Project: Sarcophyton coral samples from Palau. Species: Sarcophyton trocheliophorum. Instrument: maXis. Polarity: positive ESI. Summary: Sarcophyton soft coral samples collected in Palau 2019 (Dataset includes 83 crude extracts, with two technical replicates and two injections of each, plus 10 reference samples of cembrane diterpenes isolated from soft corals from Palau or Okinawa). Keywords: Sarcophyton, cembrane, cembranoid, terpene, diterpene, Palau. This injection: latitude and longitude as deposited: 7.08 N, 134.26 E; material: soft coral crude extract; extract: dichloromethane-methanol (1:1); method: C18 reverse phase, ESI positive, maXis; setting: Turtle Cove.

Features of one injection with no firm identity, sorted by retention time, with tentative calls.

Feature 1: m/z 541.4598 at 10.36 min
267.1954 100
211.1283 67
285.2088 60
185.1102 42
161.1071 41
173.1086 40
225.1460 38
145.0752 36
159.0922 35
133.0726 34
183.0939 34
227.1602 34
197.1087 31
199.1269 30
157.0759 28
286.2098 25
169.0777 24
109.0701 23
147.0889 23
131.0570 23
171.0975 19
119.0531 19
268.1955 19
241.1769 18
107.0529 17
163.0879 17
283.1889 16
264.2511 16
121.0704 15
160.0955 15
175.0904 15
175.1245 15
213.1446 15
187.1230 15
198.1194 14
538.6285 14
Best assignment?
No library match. No formula scored well. Small ions: 161.1071 C10H13N2+, 157.0759 C10H9N2+.

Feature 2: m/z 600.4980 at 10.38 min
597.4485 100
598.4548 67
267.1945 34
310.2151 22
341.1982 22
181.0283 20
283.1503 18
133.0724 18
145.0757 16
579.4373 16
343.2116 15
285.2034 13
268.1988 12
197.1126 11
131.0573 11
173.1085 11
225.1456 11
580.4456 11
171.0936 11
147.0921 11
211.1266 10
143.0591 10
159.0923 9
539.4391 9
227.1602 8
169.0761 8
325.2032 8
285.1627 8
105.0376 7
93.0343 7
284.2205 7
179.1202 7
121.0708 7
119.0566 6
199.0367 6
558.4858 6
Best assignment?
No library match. No formula scored well.

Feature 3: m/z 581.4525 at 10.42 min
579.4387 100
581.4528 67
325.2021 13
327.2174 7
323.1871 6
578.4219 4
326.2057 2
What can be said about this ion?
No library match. Tentative formulas, best first: C33H61N2O6+ (score 0.13, explains 45%).

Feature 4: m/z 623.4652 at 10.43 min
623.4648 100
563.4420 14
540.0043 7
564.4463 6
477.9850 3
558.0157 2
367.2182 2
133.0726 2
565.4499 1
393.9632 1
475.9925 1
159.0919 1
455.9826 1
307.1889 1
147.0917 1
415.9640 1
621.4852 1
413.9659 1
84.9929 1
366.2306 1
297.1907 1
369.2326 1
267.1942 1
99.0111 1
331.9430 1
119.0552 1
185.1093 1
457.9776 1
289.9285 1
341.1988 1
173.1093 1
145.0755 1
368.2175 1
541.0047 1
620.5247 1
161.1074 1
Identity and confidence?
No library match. No formula scored well. Precursor loses C2H4O2 to 563.4420.

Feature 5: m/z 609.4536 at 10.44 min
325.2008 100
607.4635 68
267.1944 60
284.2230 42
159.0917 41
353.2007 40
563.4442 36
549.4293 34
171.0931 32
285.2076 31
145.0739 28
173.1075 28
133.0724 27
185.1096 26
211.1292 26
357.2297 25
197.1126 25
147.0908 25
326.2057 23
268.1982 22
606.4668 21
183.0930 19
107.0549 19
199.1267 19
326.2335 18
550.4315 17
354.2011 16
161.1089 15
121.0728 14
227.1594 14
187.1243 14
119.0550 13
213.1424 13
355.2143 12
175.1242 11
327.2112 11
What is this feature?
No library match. No formula scored well.

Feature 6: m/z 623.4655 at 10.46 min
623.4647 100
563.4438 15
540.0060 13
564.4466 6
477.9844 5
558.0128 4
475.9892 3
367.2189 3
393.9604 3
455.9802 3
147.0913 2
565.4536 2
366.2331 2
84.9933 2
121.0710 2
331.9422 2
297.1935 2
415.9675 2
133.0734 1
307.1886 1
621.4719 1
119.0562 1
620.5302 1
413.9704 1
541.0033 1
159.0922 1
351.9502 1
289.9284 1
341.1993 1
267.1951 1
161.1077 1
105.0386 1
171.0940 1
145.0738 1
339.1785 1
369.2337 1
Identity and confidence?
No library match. No formula scored well. Precursor loses C2H4O2 to 563.4438. Small ions: 161.1077 C10H13N2+.

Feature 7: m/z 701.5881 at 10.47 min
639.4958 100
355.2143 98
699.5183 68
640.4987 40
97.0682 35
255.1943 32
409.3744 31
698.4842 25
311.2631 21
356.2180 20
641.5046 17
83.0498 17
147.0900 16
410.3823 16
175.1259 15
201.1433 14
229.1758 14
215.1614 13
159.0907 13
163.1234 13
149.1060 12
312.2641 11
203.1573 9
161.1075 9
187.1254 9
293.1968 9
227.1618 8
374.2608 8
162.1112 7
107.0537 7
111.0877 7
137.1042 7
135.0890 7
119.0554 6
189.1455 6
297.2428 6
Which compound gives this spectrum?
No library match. No formula scored well. Small ions: 163.1234 C10H15N2+, 161.1075 C10H13N2+.

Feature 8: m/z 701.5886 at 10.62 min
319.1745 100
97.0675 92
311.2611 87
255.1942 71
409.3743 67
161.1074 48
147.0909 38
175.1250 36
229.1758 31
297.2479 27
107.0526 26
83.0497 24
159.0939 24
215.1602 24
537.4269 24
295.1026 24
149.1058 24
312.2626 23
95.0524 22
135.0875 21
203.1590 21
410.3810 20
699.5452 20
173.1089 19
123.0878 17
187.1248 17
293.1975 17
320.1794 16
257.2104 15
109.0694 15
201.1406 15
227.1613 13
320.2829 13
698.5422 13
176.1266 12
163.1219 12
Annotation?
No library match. No formula scored well. Small ions: 161.1074 C10H13N2+, 83.0497 C5H7O+.

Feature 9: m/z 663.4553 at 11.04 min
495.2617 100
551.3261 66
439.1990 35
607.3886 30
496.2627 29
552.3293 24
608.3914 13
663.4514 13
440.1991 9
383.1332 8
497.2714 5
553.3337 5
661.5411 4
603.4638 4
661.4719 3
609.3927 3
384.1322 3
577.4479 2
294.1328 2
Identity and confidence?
The ion is C42H64O4P+. This scan alone may not settle the call.

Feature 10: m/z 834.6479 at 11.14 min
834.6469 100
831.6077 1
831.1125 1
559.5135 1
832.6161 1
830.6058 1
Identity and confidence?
Ion formula probably C47H89NNaO9+. This ion alone may not settle the call.

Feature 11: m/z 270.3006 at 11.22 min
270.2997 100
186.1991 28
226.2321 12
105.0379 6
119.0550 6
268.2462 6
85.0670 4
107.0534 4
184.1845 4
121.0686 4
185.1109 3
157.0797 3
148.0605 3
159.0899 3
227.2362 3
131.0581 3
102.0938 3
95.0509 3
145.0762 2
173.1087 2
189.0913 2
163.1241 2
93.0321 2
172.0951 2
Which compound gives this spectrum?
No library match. No formula scored well.

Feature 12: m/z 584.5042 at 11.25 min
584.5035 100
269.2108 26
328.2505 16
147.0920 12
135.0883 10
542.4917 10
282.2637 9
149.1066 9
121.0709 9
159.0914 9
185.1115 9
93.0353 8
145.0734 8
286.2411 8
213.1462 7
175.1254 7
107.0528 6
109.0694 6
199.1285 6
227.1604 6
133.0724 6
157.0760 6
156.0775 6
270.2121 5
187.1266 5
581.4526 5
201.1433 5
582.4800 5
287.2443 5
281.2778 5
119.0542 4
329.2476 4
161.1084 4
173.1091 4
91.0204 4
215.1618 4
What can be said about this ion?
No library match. No formula scored well. Precursor loses C2H2O to 542.4917. Small ions: 157.0760 C10H9N2+.

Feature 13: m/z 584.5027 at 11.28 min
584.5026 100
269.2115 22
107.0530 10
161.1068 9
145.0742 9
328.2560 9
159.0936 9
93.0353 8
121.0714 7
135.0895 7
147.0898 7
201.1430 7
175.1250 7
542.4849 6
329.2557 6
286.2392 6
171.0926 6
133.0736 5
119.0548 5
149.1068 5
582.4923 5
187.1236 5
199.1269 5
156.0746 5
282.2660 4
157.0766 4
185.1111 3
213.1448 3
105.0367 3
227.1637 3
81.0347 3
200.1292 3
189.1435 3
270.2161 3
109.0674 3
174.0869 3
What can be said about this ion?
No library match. No formula scored well. Small ions: 174.0869 C6H12N3O3+, 161.1068 C10H13N2+, 157.0766 C10H9N2+, 149.1068 C9H13N2+.

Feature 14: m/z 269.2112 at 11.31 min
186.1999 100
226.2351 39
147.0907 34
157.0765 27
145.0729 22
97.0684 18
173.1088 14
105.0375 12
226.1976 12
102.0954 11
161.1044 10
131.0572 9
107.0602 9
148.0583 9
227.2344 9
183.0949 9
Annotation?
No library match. No formula scored well.

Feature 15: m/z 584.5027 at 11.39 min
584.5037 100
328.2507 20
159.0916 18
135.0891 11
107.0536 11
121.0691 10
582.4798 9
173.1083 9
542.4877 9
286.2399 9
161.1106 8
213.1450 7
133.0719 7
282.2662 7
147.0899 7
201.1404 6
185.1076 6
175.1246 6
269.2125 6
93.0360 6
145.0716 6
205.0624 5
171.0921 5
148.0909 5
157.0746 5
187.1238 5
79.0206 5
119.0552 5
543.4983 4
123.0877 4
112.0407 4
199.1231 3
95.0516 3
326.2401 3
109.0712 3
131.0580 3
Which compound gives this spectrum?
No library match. No formula scored well.

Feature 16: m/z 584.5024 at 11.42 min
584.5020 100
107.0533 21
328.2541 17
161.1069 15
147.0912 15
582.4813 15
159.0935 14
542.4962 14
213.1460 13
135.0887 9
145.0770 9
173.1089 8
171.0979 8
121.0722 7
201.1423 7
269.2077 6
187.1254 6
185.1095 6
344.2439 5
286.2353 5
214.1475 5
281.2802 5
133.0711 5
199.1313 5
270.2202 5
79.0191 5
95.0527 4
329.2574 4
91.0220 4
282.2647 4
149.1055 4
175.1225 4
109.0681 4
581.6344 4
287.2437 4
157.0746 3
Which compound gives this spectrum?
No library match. No formula scored well. Small ions: 161.1069 C10H13N2+.
